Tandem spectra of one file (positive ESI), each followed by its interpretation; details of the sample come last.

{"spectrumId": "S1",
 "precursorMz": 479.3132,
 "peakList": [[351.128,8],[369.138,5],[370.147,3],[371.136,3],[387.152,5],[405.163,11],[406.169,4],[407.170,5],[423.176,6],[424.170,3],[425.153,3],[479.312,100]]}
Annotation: The ion is C29H44NaO4+. Another ion of the same compound would help confirm this. tR 6.3 min.

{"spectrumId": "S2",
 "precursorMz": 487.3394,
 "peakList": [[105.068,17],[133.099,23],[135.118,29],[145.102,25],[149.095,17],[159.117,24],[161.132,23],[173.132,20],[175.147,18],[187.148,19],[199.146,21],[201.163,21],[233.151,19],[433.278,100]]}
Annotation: Small ions: 173.132 C13H17+, 161.132 C12H17+. Formula: undetermined. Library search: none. tR 5.1 min.

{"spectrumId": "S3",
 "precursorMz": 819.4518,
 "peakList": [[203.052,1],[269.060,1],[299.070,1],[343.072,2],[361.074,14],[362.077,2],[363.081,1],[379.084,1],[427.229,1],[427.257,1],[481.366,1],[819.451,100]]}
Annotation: [M+Na]+ of C42H68O14; a weak lead is Soyasaponin III, CC1(C)CC(O)C2(C)CCC3(C)C(=CCC4C5(C)CCC(OC6OC(C(=O)O)C(O)C(O)C6OC6OC(CO)C(O)C(O)C6O)C(C)(CO)C5CCC43C)C2C1 or something close to it. Likely class: Prenol lipids. Estimated probability 0.55. tR 5.4 min.
Peak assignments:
  203.052 C6H12NaO6+
  481.366 C32H49O3+
  819.451 C42H68NaO14+ precursor
Ranked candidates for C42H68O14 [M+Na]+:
  Soyasaponin III, CC1(C)CC(O)C2(C)CCC3(C)C(=CCC4C5(C)CCC(OC6OC(C(=O)O)C(O)C(O)C6OC6OC(CO)C(O)C(O)C6O)C(C)(CO)C5CCC43C)C2C1, p=55%
  CC1(C)CC2C3=CCC4C5(C)CCC(OC6OC(C(=O)O)C(O)C(O)C6OC6OC(CO)C(O)C(O)C6O)C(C)(CO)C5CCC4(C)C3(C)CCC2(C)CC1O, p=6%
  CC1(C)CCC2(CO)C(O)CC3(C)C(=CCC4C5(C)CCC(OC6OC(C(=O)O)C(O)C(O)C6OC6OC(CO)C(O)C(O)C6O)C(C)(C)C5CCC43C)C2C1, p=6%
  not listed, p=33%

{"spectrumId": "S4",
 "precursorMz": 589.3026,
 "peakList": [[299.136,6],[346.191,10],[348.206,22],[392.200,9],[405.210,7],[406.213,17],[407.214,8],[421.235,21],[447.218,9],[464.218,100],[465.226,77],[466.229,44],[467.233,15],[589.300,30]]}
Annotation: C33H41N4O6+; most likely C33H40N4O6 as [M+H]+. No structure assigned. Estimated probability 0.87. tR 4.6 min.
Peak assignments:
  299.136 C17H19N2O3+
  348.206 C22H26N3O+
  392.200 C28H26NO+ (loss of C5H15N3O5)
  405.210 C20H29N4O5+ (loss of C13H12O)
  465.226 C28H33O6+ (loss of C5H8N4)
  466.229 C26H32N3O5+ (loss of C7H9NO)
  589.300 C33H41N4O6+ precursor
Ranked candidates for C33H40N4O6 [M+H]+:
  CC=C1C(=CC2=NC(=Cc3[nH]c(CC4NC(=O)C(CC)=C4C)c(C)c3CCC(=O)O)C(CCC(=O)O)=C2C)NC(=O)C1C (in silico), p=13%
  not listed, p=87%

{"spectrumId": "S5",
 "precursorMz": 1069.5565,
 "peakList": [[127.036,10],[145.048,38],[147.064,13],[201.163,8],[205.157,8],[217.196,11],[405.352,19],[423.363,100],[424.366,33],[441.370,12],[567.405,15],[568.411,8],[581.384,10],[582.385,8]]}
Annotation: Likely Soyasaponin bg, CC1=C(O)C(=O)CC(OC2CC(C)(C)CC3C4=CCC5C6(C)CCC(OC7OC(C(=O)O)C(O)C(O)C7OC7OC(CO)C(O)C(O)C7OC7OC(C)C(O)C(O)C7O)C(C)(CO)C6CCC5(C)C4(C)CCC23C)O1 or a close isomer (C54H84O21, [M+H]+). Estimated probability 0.71. tR 5.6 min.
Peak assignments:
  145.048 C6H9O4+
  147.064 C6H11O4+
  201.163 C15H21+
  205.157 C14H21O+
  405.352 C30H45+
  423.363 C30H47O+
  441.370 C30H49O2+
Ranked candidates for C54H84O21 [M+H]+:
  Soyasaponin bg, CC1=C(O)C(=O)CC(OC2CC(C)(C)CC3C4=CCC5C6(C)CCC(OC7OC(C(=O)O)C(O)C(O)C7OC7OC(CO)C(O)C(O)C7OC7OC(C)C(O)C(O)C7O)C(C)(CO)C6CCC5(C)C4(C)CCC23C)O1, p=71%
  not listed, p=29%

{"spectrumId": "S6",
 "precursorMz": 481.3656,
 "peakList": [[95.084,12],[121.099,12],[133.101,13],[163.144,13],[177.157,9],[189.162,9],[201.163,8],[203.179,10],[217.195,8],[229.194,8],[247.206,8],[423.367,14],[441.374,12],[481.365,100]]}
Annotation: C30H50NaO3+; most likely C30H50O3 as [M+Na]+. No structure assigned. This scan alone may not settle the call. Estimated probability 0.81. tR 7.3 min.
Peak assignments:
  133.101 C10H13+
  189.162 C14H21+
  201.163 C15H21+
  203.179 C15H23+
  229.194 C17H25+
  481.365 C30H50NaO3+ precursor

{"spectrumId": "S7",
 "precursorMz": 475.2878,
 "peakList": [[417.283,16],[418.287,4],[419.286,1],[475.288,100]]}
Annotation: C22H44NaO9+; most likely C22H44O9 as [M+Na]+. No structure assigned. This scan alone may not settle the call. Estimated probability 0.76. tR 5.9 min.
Peak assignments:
  417.283 C22H41O7+ (loss of H3NaO2)
  475.288 C22H44NaO9+ precursor
Ranked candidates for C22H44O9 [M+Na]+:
  CCCCCCCCOCCOCCOCCOCCOCCOCCOCC(=O)O, p=33%
  not listed, p=67%

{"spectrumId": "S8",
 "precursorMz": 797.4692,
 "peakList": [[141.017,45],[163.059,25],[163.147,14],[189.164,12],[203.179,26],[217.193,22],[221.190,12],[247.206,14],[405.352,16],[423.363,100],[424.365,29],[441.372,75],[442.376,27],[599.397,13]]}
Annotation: [M+H]+ of C42H68O14; a weak lead is Soyasaponin III, CC1(C)CC(O)C2(C)CCC3(C)C(=CCC4C5(C)CCC(OC6OC(C(=O)O)C(O)C(O)C6OC6OC(CO)C(O)C(O)C6O)C(C)(CO)C5CCC43C)C2C1 or something close to it. Estimated probability 0.69. tR 5.4 min.
Peak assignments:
  141.017 C6H5O4+
  163.059 C6H11O5+
  163.147 C12H19+
  203.179 C15H23+
  217.193 C16H25+
  221.190 C15H25O+
  247.206 C17H27O+
  405.352 C30H45+
  423.363 C30H47O+
  441.372 C30H49O2+
  599.397 C29H59O12+ (loss of C13H10O2)
Ranked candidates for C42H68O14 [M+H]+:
  Soyasaponin III, CC1(C)CC(O)C2(C)CCC3(C)C(=CCC4C5(C)CCC(OC6OC(C(=O)O)C(O)C(O)C6OC6OC(CO)C(O)C(O)C6O)C(C)(CO)C5CCC43C)C2C1, p=69%
  CC1(C)CC2C3=CCC4C5(C)CCC(OC6OC(C(=O)O)C(O)C(O)C6OC6OC(CO)C(O)C(O)C6O)C(C)(CO)C5CCC4(C)C3(C)CCC2(C)CC1O, p=7%
  not listed, p=24%

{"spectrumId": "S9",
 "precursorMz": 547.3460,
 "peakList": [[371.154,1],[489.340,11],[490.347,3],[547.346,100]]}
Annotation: C26H52NaO10+; most likely C26H52O10 as [M+Na]+. No structure assigned. This scan alone may not settle the call. Estimated probability 0.76. tR 6.7 min.
Ranked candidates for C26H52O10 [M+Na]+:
  CCCCCCCCCCOCCOCCOCCOCCOCCOCCOCCOCC(=O)O, p=33%
  not listed, p=67%

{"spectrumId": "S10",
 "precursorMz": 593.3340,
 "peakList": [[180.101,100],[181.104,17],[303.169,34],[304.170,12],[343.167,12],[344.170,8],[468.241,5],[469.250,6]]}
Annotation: [M+H]+ of C33H44N4O6; best candidate, uncertain: Urobilinogen, CCC1=C(C)C(Cc2[nH]c(Cc3[nH]c(CC4NC(=O)C(C)=C4CC)c(C)c3CCC(=O)O)c(CCC(=O)O)c2C)NC1=O. Likely class: Tetrapyrroles and derivatives. Estimated probability 0.65. tR 5.3 min.
Peak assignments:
  180.101 C10H14NO2+
  303.169 C17H23N2O3+
  304.170 C21H22NO+
  343.167 C24H23O2+
Ranked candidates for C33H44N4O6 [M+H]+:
  Urobilinogen, CCC1=C(C)C(Cc2[nH]c(Cc3[nH]c(CC4NC(=O)C(C)=C4CC)c(C)c3CCC(=O)O)c(CCC(=O)O)c2C)NC1=O, p=65%
  CCC1=C(C)C(Cc2[nH]c(Cc3[nH]c(CC4NC(=O)C(CC)=C4C)c(C)c3CCC(=O)O)c(CCC(=O)O)c2C)NC1=O, p=6%
  not listed, p=29%

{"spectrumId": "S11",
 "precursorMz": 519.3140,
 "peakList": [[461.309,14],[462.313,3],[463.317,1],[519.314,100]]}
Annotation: [M+Na]+ of C24H48O10; best candidate, uncertain: CCCCCCCCOCCOCCOCCOCCOCCOCCOCCOCC(=O)O. Likely class: Carboxylic acids and derivatives. Estimated probability 0.60. tR 5.9 min.
Ranked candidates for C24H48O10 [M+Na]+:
  CCCCCCCCOCCOCCOCCOCCOCCOCCOCCOCC(=O)O, p=60%
  not listed, p=40%

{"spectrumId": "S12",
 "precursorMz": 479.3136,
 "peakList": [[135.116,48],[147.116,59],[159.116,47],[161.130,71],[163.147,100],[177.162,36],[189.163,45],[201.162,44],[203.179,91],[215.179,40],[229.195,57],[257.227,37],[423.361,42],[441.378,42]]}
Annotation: Small ions: 163.147 C12H19+, 159.116 C12H15+, 147.116 C11H15+, 135.116 C10H15+. Formula: undetermined. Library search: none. tR 7.3 min.

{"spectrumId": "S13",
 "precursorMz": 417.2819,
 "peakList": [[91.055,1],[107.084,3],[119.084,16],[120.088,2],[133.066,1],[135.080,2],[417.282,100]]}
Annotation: Small ions: 119.084 C9H11+, 107.084 C8H11+. Formula: undetermined. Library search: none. tR 5.8 min.

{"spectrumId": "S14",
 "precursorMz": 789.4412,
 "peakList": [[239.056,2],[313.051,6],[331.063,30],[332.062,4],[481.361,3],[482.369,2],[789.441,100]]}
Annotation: Likely Soyasaponin IV, CC1(C)CC(O)C2(C)CCC3(C)C(=CCC4C5(C)CCC(OC6OC(C(=O)O)C(O)C(O)C6OC6OCC(O)C(O)C6O)C(C)(CO)C5CCC43C)C2C1 or a close isomer (C41H66O13, [M+Na]+). Estimated probability 0.80. tR 5.5 min.
Peak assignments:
  481.361 C30H50NaO3+
  789.441 C41H66NaO13+ precursor
Ranked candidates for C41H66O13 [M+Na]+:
  Soyasaponin IV, CC1(C)CC(O)C2(C)CCC3(C)C(=CCC4C5(C)CCC(OC6OC(C(=O)O)C(O)C(O)C6OC6OCC(O)C(O)C6O)C(C)(CO)C5CCC43C)C2C1, p=23%
  not listed, p=77%

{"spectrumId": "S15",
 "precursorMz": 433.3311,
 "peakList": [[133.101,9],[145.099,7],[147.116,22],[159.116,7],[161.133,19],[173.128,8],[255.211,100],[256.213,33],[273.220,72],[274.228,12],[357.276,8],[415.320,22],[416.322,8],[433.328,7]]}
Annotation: [M+H]+ of C27H44O4; a weak lead is Barbourgenin, CC1C2C(CC3C4CCC5CC(O)CCC5(C)C4CCC32C)OC12CCC(CO)CO2 or something close to it. Estimated probability 0.50. tR 7.1 min.
Peak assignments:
  133.101 C10H13+
  147.116 C11H15+
  159.116 C12H15+
  161.133 C12H17+
  255.211 C19H27+ (loss of C8H18O4)
  273.220 C19H29O+ (loss of C8H16O3)
  274.228 C19H30O+•
  357.276 C24H37O2+ (loss of C3H8O2)
  415.320 C27H43O3+ (loss of H2O)
  433.328 C27H45O4+ precursor

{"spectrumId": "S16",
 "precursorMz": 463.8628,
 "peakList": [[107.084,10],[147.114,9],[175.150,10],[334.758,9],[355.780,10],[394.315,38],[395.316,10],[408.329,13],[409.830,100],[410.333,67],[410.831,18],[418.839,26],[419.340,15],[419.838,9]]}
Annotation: Precursor loses CH3NO to 418.839, 3 H2O to 409.830. Formula: undetermined. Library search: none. tR 5.5 min.

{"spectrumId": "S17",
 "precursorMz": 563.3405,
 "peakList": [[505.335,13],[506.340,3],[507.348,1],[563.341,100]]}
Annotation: [M+Na]+ of C26H52O11; best candidate, uncertain: CCCCCCCCOCCOCCOCCOCCOCCOCCOCCOCCOCC(=O)O. This scan alone may not settle the call. Estimated probability 0.60. tR 5.9 min.
Ranked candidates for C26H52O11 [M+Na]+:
  CCCCCCCCOCCOCCOCCOCCOCCOCCOCCOCCOCC(=O)O, p=60%
  not listed, p=40%

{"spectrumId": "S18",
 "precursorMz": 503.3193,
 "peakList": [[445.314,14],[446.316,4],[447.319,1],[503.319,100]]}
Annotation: Tentative composition C24H48NaO9+. Estimated probability 0.59. tR 6.6 min.
Ranked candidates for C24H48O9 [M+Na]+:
  CCCCCCCCCCOCCOCCOCCOCCOCCOCCOCC(=O)O, p=43%
  not listed, p=57%

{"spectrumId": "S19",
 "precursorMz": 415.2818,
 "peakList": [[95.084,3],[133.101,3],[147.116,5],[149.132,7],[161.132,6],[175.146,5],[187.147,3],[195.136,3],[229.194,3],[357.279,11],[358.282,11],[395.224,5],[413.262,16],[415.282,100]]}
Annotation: The ion is C24H40NaO4+. Likely class: Steroids and steroid derivatives. Estimated probability 1.00. tR 6.0 min.
Peak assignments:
  95.084 C7H11+
  133.101 C10H13+
  147.116 C11H15+
  149.132 C11H17+
  161.132 C12H17+
  175.146 C13H19+
  187.147 C14H19+
  195.136 C12H19O2+
  229.194 C17H25+ (loss of C7H15NaO4)
  357.279 C24H37O2+ (loss of H3NaO2)
  415.282 C24H40NaO4+ precursor

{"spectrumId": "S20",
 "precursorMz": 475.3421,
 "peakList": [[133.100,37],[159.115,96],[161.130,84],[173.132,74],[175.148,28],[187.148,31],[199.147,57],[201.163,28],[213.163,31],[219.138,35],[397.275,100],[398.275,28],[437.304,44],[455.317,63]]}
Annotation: Tentative composition C29H47O5+. Estimated probability 0.78. tR 5.0 min.
Peak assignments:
  133.100 C10H13+
  159.115 C12H15+
  173.132 C13H17+
  175.148 C13H19+
  187.148 C14H19+
  199.147 C15H19+
  201.163 C15H21+
  213.163 C16H21+
  219.138 C14H19O2+

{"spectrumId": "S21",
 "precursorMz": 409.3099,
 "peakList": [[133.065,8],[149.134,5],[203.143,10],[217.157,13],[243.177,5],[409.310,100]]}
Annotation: Tentative composition C28H41O2+. Estimated probability 0.86. tR 7.8 min.
Peak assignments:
  203.143 C14H19O+
  217.157 C15H21O+ (loss of C13H20O)
  409.310 C28H41O2+ precursor

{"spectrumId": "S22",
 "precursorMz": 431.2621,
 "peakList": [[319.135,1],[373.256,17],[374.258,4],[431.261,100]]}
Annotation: Tentative composition C20H40NaO8+. This scan alone may not settle the call. Estimated probability 0.70. tR 5.9 min.

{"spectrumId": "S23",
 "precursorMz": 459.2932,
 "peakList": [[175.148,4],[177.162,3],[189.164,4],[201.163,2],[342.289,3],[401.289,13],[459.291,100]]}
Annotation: Tentative composition C22H44NaO8+. This scan alone may not settle the call. Estimated probability 0.70. tR 6.7 min.
Peak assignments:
  175.148 C13H19+
  177.162 C13H21+
  189.164 C14H21+
  201.163 C15H21+
  401.289 C22H41O6+ (loss of H3NaO2)
  459.291 C22H44NaO8+ precursor
Ranked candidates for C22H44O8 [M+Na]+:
  CCCCCCCCCCOCCOCCOCCOCCOCCOCC(=O)O, p=29%
  not listed, p=71%

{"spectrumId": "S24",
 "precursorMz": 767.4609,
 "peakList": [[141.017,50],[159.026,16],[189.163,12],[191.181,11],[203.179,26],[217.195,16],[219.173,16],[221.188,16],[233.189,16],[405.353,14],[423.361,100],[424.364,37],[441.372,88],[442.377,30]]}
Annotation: Likely Soyasaponin IV, CC1(C)CC(O)C2(C)CCC3(C)C(=CCC4C5(C)CCC(OC6OC(C(=O)O)C(O)C(O)C6OC6OCC(O)C(O)C6O)C(C)(CO)C5CCC43C)C2C1 or a close isomer (C41H66O13, [M+H]+). Estimated probability 0.84. tR 5.4 min.
Peak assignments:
  141.017 C6H5O4+
  189.163 C14H21+
  203.179 C15H23+
  217.195 C16H25+
  219.173 C15H23O+
  221.188 C15H25O+
  233.189 C16H25O+
  405.353 C23H49O5+
  423.361 C30H47O+
  441.372 C30H49O2+
Ranked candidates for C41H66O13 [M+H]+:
  Soyasaponin IV, CC1(C)CC(O)C2(C)CCC3(C)C(=CCC4C5(C)CCC(OC6OC(C(=O)O)C(O)C(O)C6OC6OCC(O)C(O)C6O)C(C)(CO)C5CCC43C)C2C1, p=31%
  CC1(C)CC(O)C2(C)CCC3(C)C(=CCC4C5(C)CCC(OC6OC(C(=O)O)C(O)C(O)C6OC6OC(CO)C(O)C6O)C(C)(CO)C5CCC43C)C2C1, p=5%
  not listed, p=64%

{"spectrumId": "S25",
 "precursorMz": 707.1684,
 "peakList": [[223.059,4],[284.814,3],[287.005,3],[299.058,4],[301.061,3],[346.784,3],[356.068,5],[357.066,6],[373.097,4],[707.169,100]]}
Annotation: Reads as siloxane background ion. This scan alone may not settle the call. Estimated probability 0.93. tR 9.6 min.

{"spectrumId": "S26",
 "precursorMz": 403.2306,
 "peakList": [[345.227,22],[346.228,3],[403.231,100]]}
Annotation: Tentative composition C18H36NaO8+. Estimated probability 0.77. tR 5.1 min.
Peak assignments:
  345.227 C18H33O6+ (loss of H3NaO2)
  403.231 C18H36NaO8+ precursor

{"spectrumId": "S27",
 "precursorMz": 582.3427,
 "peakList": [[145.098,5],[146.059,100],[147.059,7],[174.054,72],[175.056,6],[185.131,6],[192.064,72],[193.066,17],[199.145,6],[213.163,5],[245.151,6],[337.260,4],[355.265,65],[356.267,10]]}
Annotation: C34H48NO7+; most likely C34H47NO7 as [M+H]+. No structure assigned. Likely class: Steroids and steroid derivatives. This scan alone may not settle the call. Estimated probability 0.91. tR 6.1 min.
Peak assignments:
  146.059 C9H8NO+
  174.054 C10H8NO2+
  185.131 C14H17+
  192.064 C10H10NO3+
  213.163 C16H21+
  245.151 C16H21O2+
Ranked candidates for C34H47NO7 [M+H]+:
  CC(CCC(=O)O)C1CCC2C3C(O)CC4CC(OC(=O)CC5C(=O)Nc6ccccc65)CCC4(C)C3CC(O)C12C (in silico), p=15%
  not listed, p=85%

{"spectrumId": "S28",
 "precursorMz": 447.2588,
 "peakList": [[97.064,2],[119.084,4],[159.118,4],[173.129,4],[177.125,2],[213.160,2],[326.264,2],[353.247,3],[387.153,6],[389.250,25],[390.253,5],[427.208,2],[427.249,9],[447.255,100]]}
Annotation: Precursor loses HF to 427.249. Small ions: 119.084 C9H11+. Formula: undetermined. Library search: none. tR 5.1 min.

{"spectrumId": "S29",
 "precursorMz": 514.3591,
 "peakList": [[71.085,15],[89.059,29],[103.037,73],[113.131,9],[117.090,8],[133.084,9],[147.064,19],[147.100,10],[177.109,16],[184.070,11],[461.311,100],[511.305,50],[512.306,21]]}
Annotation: [M+NH4]+ of C24H48O10; best candidate, uncertain: CCCCCCCCOCCOCCOCCOCCOCCOCCOCCOCC(=O)O. Another ion of the same compound would help confirm this. Estimated probability 0.54. tR 5.9 min.
Peak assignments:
  71.085 C5H11+
  89.059 C4H9O2+
  103.037 C4H7O3+
  113.131 C8H17+
  117.090 C6H13O2+
  147.064 C6H11O4+
  147.100 C7H15O3+
  461.311 C24H45O8+ (loss of 2 H2O + NH3)

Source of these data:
Organism: Mus musculus
Acquired on: maXis
Preparation in this study: Extraction with 50% MeOH containing sulfamethazine, resuspended in 50% MeOH; C18 reversed-phase UHPLC, Bruker maXis Impact, positive mode LC-MS/MS.
Extract: 50% methanol
Time: post-injection day 9
Method: C18 UHPLC maXis positive
Treatment: control (no stimulation)
Latitude and longitude as deposited: 34.15 N, 118.14 W
Genotype: ChAT-Cre
Material: fecal pellet
Project: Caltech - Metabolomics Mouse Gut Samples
Tags: mouse, fecal, cecum
